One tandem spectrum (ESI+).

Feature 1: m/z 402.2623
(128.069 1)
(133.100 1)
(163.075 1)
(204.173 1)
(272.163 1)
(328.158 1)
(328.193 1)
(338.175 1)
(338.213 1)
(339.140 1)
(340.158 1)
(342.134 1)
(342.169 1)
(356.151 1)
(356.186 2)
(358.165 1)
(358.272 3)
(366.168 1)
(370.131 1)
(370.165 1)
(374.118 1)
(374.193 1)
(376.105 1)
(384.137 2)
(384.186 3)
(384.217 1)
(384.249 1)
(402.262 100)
Ion formula probably C24H36NO4+. This scan alone may not settle the call. RT = 336 s

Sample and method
Source given for the study: environmental samples
Mass spectrometer: LTQ Orbitrap Elite
Study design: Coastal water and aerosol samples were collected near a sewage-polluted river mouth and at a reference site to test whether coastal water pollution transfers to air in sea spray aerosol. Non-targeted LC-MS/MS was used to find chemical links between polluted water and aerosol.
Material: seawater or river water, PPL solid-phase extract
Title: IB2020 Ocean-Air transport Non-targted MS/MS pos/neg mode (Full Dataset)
